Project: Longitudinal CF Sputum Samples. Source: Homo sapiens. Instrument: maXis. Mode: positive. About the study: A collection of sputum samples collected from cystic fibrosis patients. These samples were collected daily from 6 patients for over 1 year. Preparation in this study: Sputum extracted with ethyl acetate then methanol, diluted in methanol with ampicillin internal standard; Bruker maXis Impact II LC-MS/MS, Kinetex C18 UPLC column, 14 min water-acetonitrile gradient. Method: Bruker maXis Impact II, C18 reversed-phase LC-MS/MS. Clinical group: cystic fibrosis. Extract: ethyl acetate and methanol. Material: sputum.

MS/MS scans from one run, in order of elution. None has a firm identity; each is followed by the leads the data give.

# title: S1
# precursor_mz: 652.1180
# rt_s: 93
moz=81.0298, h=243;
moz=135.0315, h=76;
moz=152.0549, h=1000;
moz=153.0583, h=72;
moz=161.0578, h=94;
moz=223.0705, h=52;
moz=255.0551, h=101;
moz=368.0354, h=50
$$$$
Tentatively Cc1cn(C2CC(O)C(COP(=O)(O)OC3CC(n4cnc5c(=O)[nH]c(N)nc54)OC3COP(=O)(O)O)O2)c(=O)[nH]c1=O or a related isomer (C20H27N7O14P2, [M+H]+).
Chance of each structure for C20H27N7O14P2 [M+H]+: Cc1cn(C2CC(O)C(COP(=O)(O)OC3CC(n4cnc5c(=O)[nH]c(N)nc54)OC3COP(=O)(O)O)O2)c(=O)[nH]c1=O (0.42); Cc1cn(C2CC(OP(=O)(O)OCC3OC(n4cnc5c(=O)[nH]c(N)nc54)CC3O)C(COP(=O)(O)O)O2)c(=O)[nH]c1=O (0.18); Cc1cn(C2CC(OP(=O)(O)O)C(COP(=O)(O)O)(CC3OC(n4cnc5c(=O)[nH]c(N)nc54)CC3O)O2)c(=O)[nH]c1=O (0.03); none of these (0.37)

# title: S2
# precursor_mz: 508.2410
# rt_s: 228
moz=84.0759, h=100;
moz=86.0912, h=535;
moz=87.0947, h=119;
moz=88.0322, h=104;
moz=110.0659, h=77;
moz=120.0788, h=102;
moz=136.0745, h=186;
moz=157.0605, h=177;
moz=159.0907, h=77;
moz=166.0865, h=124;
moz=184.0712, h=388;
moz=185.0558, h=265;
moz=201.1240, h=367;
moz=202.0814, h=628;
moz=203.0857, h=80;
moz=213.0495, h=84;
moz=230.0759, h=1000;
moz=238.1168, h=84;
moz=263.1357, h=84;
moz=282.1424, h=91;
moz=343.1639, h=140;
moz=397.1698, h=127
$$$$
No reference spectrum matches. Formula: undetermined. Small ions: 157.0605 C6H9N2O3+.

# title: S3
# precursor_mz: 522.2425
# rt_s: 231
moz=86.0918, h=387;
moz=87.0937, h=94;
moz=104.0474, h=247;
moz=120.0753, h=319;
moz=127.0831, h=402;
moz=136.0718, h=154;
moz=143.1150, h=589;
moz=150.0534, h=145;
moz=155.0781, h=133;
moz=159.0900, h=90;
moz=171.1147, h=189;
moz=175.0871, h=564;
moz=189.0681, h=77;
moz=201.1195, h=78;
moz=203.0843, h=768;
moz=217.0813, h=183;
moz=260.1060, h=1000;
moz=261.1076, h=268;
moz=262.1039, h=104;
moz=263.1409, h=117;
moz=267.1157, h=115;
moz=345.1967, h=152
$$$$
Assigned ions: 217.0813 C8H13N2O5+, 175.0871 C10H11N2O+, 136.0718 C3H10N3O3+. Best ion formula, uncertain: C21H40N5O6S2+.

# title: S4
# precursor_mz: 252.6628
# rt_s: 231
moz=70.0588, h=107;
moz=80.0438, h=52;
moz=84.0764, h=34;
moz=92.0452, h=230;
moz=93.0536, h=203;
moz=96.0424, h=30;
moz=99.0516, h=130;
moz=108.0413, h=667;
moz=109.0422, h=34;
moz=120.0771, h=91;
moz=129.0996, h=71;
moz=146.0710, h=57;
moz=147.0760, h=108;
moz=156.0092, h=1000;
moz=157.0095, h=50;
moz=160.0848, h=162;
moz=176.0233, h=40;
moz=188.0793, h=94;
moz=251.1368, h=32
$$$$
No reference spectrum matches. Formula: undetermined.

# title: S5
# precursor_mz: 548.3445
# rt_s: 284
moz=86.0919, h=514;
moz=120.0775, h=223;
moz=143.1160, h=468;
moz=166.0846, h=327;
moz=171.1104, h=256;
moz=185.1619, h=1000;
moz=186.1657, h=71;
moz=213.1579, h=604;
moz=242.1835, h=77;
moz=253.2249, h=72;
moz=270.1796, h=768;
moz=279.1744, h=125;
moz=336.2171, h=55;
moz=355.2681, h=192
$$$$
Best ion formula, uncertain: C28H46N5O6+. This scan alone may not settle the call.
